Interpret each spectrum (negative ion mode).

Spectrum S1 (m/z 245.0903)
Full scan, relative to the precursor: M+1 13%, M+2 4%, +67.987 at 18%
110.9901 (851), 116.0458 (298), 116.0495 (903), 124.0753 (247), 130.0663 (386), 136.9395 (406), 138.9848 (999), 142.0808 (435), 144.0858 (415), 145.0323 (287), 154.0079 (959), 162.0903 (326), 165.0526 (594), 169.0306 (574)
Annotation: No formula scored well. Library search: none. Observed at 3.9 min. Collision energy 15.

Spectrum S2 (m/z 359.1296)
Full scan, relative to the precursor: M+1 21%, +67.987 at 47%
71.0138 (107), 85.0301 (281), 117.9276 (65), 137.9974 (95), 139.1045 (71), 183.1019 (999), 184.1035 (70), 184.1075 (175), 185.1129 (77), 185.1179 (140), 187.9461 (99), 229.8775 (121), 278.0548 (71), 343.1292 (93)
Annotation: No formula scored well. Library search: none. Observed at 4.0 min. Collision energy 15.

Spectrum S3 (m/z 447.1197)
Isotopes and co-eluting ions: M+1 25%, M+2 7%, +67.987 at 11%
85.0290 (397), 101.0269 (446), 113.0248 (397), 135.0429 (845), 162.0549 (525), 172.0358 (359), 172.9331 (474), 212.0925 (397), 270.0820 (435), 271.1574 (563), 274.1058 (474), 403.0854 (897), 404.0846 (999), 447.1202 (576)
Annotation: No formula scored well. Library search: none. Observed at 4.1 min. Collision energy 15.

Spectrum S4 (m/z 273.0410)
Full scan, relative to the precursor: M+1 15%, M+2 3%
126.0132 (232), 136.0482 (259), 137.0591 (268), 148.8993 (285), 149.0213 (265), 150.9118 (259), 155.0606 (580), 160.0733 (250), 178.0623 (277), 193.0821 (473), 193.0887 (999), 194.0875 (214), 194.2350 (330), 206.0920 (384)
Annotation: Best ion formula, uncertain: C11H13O6S-. A better scan would help confirm this. Much of the strong signal is not assigned to this ion. Observed at 4.1 min. Collision energy 15.

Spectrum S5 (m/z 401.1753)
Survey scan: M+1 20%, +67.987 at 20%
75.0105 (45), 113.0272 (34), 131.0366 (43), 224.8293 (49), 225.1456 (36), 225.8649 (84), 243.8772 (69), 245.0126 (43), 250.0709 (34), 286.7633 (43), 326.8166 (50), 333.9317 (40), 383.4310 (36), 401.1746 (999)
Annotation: Mass differences fit C6H8O6 to 225.1456. No formula scored well. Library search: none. Observed at 4.1 min. Collision energy 15.

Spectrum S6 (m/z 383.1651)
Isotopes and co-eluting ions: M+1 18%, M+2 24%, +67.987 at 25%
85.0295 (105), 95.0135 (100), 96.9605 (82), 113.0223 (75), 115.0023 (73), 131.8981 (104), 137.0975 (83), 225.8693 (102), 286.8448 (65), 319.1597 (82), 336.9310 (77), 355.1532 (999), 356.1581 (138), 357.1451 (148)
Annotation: No formula scored well. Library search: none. Observed at 4.1 min. Collision energy 15.

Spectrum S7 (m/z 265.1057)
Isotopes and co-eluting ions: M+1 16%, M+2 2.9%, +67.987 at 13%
119.0843 (85), 134.0714 (99), 148.0519 (165), 149.0625 (151), 161.0622 (69, C10H9O2-), 163.0753 (999, C10H11O2-), 164.0788 (129), 165.0880 (61), 166.0865 (82), 188.0750 (63), 189.0902 (157), 190.0549 (61), 200.8778 (61), 221.1164 (96)
Annotation: Best ion formula, uncertain: C14H17O5-. A better scan would help confirm this. Confidence 0.85. Observed at 4.2 min. Collision energy 15.

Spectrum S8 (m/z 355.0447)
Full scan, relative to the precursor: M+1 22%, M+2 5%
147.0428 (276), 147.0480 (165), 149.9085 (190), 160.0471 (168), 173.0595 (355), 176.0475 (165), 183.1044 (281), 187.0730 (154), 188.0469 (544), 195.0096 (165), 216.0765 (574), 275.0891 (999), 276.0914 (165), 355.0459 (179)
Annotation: Mass differences fit SO3 to 275.0891. No formula scored well. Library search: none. Observed at 4.3 min. Collision energy 15.

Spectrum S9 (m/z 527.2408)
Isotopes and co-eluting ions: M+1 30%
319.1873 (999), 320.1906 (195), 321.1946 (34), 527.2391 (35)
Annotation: Ranked ion formulas (unconfirmed): C28H35N2O8- (100% of fragment height); C25H39N2O8S- (100% of fragment height). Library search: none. Observed at 4.4 min. Collision energy 15.

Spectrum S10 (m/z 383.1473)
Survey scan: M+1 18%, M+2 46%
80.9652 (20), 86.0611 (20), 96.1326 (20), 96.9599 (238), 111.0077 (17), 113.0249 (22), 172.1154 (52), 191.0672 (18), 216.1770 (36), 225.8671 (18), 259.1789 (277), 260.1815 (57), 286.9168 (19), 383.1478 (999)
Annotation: No formula scored well. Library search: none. Observed at 4.7 min. Collision energy 15.

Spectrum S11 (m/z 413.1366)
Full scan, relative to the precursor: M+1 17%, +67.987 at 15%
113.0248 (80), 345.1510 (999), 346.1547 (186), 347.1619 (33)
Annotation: Best ion formula, uncertain: C19H23O10-. The selected precursor is its M+2 isotope peak. Observed at 4.9 min. Collision energy 15.

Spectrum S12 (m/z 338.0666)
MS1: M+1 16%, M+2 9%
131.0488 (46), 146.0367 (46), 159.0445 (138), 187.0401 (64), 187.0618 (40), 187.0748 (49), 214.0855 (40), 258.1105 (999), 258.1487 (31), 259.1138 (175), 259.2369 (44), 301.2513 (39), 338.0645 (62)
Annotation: Mass differences fit SO3 to 258.1105. Ranked ion formulas (unconfirmed): C10H16N3O8S- (60% of fragment height). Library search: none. Observed at 5.0 min. Collision energy 15.

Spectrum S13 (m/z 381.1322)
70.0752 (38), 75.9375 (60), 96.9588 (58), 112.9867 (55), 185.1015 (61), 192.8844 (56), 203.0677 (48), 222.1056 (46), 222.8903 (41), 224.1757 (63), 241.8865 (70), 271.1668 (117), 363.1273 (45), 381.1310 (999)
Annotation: Best ion formula, uncertain: C16H26ClO8-. Another ion of the same compound would help confirm this. Observed at 5.1 min. Collision energy 15.

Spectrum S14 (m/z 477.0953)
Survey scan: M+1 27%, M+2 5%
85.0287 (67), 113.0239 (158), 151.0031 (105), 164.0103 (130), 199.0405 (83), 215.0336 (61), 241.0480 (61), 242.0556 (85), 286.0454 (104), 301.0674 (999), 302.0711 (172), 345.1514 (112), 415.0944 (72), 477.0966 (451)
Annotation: No formula scored well. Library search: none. Observed at 5.2 min. Collision energy 15.

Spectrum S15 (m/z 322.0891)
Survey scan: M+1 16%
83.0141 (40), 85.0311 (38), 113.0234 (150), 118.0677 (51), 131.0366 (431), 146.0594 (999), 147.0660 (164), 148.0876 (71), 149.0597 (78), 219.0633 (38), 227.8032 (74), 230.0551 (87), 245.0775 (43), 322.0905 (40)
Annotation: Mass differences fit C6H8O6 to 146.0594. Ranked ion formulas (unconfirmed): C10H16N3O9- (76% of fragment height). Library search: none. Observed at 5.2 min. Collision energy 15.

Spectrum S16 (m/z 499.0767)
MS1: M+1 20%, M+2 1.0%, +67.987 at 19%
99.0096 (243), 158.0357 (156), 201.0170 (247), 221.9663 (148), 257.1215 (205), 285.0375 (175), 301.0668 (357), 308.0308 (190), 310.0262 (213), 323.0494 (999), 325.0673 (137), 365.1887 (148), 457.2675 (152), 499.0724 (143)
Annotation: No formula scored well. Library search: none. Observed at 5.3 min. Collision energy 15.

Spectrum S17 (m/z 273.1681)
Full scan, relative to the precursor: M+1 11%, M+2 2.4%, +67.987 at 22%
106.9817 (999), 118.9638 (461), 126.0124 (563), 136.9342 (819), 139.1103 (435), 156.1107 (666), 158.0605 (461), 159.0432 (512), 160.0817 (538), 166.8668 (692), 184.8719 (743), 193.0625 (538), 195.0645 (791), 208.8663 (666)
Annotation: Best ion formula, uncertain: C14H25O5-. A better scan would help confirm this. Much of the strong signal is not assigned to this ion. Observed at 5.3 min. Collision energy 15.

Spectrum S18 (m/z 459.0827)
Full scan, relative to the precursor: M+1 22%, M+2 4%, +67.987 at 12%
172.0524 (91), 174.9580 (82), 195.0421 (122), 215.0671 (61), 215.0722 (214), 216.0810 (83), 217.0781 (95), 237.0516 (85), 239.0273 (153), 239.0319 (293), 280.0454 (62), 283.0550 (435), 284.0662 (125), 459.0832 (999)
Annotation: Ranked ion formulas (unconfirmed): C16H19N4O10S- (100% of fragment height). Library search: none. Observed at 5.4 min. Collision energy 15.

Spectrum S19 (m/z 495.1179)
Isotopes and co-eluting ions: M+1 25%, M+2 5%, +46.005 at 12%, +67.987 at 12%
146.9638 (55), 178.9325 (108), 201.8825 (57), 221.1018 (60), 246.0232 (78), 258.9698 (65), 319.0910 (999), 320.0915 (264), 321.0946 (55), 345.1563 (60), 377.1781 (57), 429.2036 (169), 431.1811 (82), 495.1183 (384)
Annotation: Best ion formula, uncertain: C22H23O13-. A better scan would help confirm this. Observed at 5.6 min. Collision energy 15.

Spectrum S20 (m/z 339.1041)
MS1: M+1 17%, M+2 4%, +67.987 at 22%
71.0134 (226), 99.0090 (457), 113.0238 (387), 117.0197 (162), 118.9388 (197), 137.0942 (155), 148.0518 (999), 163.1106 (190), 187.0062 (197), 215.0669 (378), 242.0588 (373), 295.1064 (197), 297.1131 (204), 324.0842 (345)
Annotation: No formula scored well. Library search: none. Observed at 5.7 min. Collision energy 15.

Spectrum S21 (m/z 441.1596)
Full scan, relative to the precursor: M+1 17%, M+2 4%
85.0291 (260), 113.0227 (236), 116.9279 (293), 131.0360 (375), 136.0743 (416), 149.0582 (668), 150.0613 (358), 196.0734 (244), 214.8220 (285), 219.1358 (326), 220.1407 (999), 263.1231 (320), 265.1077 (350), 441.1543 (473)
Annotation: Ranked ion formulas (unconfirmed): C20H24F3N4O2S- (90% of fragment height). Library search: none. Observed at 5.7 min. Collision energy 15.

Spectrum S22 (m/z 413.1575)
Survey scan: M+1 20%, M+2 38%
96.9603 (10), 113.0227 (6), 159.8907 (8), 163.0400 (18, C9H7O3-), 187.0083 (6, C3H7O9-), 237.1420 (7, C15H22Cl-), 273.1000 (6), 311.0929 (30, C12H20ClO7-), 311.8282 (5), 312.0948 (7), 312.1000 (11), 342.3695 (5), 347.1687 (12, C16H27O8-), 413.1575 (999, precursor)
Annotation: Best ion formula, uncertain: C17H30ClO9-. Another ion of the same compound would help confirm this. Confidence 0.57. Observed at 5.8 min. Collision energy 15.

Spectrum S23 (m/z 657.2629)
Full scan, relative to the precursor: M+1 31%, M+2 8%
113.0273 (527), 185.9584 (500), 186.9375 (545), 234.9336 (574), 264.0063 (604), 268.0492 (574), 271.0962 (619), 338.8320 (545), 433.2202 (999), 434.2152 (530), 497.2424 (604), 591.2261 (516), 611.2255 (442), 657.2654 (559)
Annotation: Mass differences fit C2H6O to 611.2255. No formula scored well. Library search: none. Observed at 5.9 min. Collision energy 15.

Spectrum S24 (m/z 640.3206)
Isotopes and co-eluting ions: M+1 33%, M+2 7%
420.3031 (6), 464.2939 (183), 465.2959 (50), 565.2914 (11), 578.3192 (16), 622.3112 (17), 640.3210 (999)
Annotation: Ranked ion formulas (unconfirmed): C32H51NO10P- (100% of fragment height); C34H46N3O9- (100% of fragment height). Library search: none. Observed at 5.9 min. Collision energy 15.

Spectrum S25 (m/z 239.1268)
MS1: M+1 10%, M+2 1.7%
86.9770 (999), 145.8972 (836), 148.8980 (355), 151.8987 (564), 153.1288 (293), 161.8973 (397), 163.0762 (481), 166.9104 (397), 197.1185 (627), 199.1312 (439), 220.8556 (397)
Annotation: Best ion formula, uncertain: C13H19O4-. A better scan would help confirm this. Much of the strong signal is not assigned to this ion. Observed at 6.0 min. Collision energy 15.

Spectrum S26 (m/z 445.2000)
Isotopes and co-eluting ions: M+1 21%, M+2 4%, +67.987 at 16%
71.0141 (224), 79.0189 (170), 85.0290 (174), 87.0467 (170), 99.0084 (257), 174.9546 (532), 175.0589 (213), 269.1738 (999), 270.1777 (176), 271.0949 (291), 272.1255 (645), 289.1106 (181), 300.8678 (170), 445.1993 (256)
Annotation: No formula scored well. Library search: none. Observed at 6.1 min. Collision energy 15.

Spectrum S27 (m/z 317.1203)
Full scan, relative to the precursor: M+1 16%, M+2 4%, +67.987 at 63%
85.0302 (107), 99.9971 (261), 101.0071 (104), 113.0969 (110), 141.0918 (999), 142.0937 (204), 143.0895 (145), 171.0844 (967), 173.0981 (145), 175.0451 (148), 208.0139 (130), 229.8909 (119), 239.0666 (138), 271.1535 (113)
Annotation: No formula scored well. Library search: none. Observed at 6.1 min. Collision energy 15.

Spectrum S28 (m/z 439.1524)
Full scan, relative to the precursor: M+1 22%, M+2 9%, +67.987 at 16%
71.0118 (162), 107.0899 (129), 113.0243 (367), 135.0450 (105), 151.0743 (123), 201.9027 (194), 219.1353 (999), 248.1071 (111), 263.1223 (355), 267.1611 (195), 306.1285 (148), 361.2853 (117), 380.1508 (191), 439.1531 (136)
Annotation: Mass differences fit C6H8O6 to 263.1223. No formula scored well. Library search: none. Observed at 6.1 min. Collision energy 15.

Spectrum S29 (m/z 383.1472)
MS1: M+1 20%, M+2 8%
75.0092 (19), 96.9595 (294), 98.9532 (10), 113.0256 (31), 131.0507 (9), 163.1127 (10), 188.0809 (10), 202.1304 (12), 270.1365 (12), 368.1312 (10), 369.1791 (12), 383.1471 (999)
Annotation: No formula scored well. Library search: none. Observed at 6.1 min. Collision energy 15.

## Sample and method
Acquired on: Waters SYNAPT G2-S
